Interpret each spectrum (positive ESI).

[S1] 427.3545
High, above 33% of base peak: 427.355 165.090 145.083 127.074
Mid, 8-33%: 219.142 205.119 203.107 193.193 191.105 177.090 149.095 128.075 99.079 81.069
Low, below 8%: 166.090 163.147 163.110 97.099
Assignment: Ion C29H47O2+, likely [M+H]+ of C29H46O2; structure open. Likely class: Prenol lipids. Confidence 0.83. tR 448 s.
Peak assignments: 81.069 = C6H9+; 97.099 = C7H13+; 99.079 = C6H11O+; 127.074 = C7H11O2+; 149.095 = C10H13O+; 163.110 = C11H15O+; 163.147 = C12H19+; 165.090 = C10H13O2+; 177.090 = C11H13O2+; 191.105 = C12H15O2+; 193.193 = C14H25+; 205.119 = C13H17O2+; 427.355 = C29H47O2+ (precursor)
Candidates for C29H46O2 [M+H]+, with the chance of each: CC(C)=CCCC(C)=CCCC(C)CCCC1(C)CCc2c(C)c(O)c(C)c(C)c2O1 (0.38); Cc1c(C)c2c(c(C)c1O)CCC(C)(CCCC(C)CC=CC(C)C=CCC(C)C)O2 (0.07); something else (0.55)

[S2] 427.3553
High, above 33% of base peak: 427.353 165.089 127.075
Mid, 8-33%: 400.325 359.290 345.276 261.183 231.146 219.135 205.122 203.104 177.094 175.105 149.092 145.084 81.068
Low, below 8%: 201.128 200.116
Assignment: Tentative composition C29H47O2+. Confidence 0.88. tR 449 s.
Peak assignments: 127.075 = C7H11O2+; 165.089 = C10H13O2+; 203.104 = C13H15O2+; 219.135 = C14H19O2+; 261.183 = C17H25O2+; 345.276 = C23H37O2+ (loss of C6H10); 359.290 = C24H39O2+ (loss of C5H8); 427.353 = C29H47O2+ (precursor)
Candidates for C29H46O2 [M+H]+, with the chance of each: CC(C)=CCCC(C)=CCCC(C)CCCC1(C)CCc2c(C)c(O)c(C)c(C)c2O1 (0.38); CC(C)=CCCC(C)=CCCC(C)=CCCC(C)CCc1c(C)c(O)c(C)c(C)c1O (0.08); Cc1c(C)c2c(c(C)c1O)CCC(C)(CCCC(C)CC=CC(C)C=CCC(C)C)O2 (0.07); something else (0.47)

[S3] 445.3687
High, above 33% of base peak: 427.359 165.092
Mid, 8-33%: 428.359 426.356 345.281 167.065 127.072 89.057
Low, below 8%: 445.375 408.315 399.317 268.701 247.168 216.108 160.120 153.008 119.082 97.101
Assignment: Tentative composition C29H49O3+. tR 449 s.

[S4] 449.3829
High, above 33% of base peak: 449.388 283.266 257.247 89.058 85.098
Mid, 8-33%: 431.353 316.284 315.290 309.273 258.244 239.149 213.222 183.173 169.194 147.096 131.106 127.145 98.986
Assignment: Tentative composition C25H53O6+. tR 450 s.

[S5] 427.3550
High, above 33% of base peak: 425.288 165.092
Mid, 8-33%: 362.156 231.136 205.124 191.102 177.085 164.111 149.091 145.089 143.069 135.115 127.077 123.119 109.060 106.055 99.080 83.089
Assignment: Tentative composition C29H47O2+. tR 450 s.

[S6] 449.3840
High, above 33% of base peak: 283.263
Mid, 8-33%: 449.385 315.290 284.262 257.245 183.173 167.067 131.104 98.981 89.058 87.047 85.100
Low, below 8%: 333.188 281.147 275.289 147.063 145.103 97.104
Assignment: Tentative composition C25H53O6+. A better scan would help confirm this. Some main peaks are unassigned, so the spectrum may be mixed. tR 450 s.

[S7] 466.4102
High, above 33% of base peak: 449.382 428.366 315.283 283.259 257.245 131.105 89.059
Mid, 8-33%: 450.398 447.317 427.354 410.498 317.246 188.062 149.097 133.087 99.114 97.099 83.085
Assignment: Tentative composition C25H56NO6+. A better scan would help confirm this. Some main peaks are unassigned, so the spectrum may be mixed. tR 451 s.

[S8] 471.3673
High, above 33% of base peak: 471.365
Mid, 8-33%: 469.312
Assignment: Tentative composition C27H51O6+. tR 451 s.

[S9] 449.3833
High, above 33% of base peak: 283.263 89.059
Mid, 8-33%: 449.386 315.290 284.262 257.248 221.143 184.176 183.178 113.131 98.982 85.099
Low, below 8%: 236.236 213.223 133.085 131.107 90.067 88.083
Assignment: Tentative composition C25H53O6+. A better scan would help confirm this. Some main peaks are unassigned, so the spectrum may be mixed. tR 451 s.

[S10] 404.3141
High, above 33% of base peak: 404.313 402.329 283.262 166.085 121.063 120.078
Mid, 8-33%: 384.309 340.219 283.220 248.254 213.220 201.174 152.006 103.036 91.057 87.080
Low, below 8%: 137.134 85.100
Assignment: Ion C25H42NO3+, likely [M+H]+ of C25H41NO3; structure open. Confidence 0.87. tR 452 s.
Peak assignments: 85.100 = C6H13+; 87.080 = C5H11O+; 121.063 = C8H9O+; 166.085 = C9H12NO2+; 213.220 = C14H29O+; 283.262 = C18H35O2+; 404.313 = C25H42NO3+ (precursor)
Candidates for C25H41NO3 [M+H]+, with the chance of each: Phe-C16:0, CCCCCCCCCCCCCCCC(=O)NC(Cc1ccccc1)C(=O)O (0.30); PABA-C18:0, CCCCCCCCCCCCCCCCCC(=O)Nc1ccc(C(=O)O)cc1 (0.03); something else (0.67)

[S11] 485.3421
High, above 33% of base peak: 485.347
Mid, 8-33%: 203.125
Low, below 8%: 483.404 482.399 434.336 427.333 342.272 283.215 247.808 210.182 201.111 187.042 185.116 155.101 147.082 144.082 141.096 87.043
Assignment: By mass alone: 87.043 C4H7O2+. tR 453 s.

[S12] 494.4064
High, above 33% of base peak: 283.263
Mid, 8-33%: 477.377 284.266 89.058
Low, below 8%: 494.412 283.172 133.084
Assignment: The ion is C26H56NO7+. Some main peaks are unassigned, so the spectrum may be mixed. tR 456 s.

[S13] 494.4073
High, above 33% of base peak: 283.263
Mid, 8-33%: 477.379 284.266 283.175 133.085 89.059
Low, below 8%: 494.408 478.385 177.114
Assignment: The ion is C26H56NO7+. Some main peaks are unassigned, so the spectrum may be mixed. tR 457 s.

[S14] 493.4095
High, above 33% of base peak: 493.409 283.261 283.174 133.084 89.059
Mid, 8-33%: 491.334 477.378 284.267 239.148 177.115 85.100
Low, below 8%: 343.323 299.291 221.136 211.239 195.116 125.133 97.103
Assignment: Ion C27H57O7+, likely [M+H]+ of C27H56O7; structure open. Likely class: Organooxygen compounds. Confidence 0.91. tR 458 s.
Peak assignments: 85.100 = C6H13+; 211.239 = C15H31+; 239.148 = C10H23O6+; 283.174 = C12H27O7+; 299.291 = C19H39O2+; 477.378 = C26H53O7+ (loss of CH4); 493.409 = C27H57O7+ (precursor)
Candidates for C27H56O7 [M+H]+, with the chance of each: CCCCCCCCCCCCCCCOCCOCCOCCOCCOCCOCCO (0.45); something else (0.55)

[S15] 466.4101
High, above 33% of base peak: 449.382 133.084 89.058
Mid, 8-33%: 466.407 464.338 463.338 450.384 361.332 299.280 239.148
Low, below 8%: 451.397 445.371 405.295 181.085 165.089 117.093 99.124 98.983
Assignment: [M+NH4]+ of C25H52O6; a weak lead is CCCCCCCCCCCCCCCOCCOCCOCCOCCOCCO or something close to it. Likely class: Organooxygen compounds. A better scan would help confirm this. Confidence 0.53. tR 459 s.
Peak assignments: 165.089 = C10H13O2+; 239.148 = C10H23O6+; 449.382 = C25H53O6+ (loss of NH3); 466.407 = C25H56NO6+ (precursor)
Candidates for C25H52O6 [M+NH4]+, with the chance of each: CCCCCCCCCCCCCCCOCCOCCOCCOCCOCCO (0.53); something else (0.47)

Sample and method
Organism or sample type: Homo sapiens
Acquired on: maXis
Study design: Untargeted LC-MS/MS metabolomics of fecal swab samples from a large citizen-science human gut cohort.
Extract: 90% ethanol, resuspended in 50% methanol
Clinical group: unhealthy (not otherwise specified)
Material: feces
Dataset: AmericanGut3K dataset
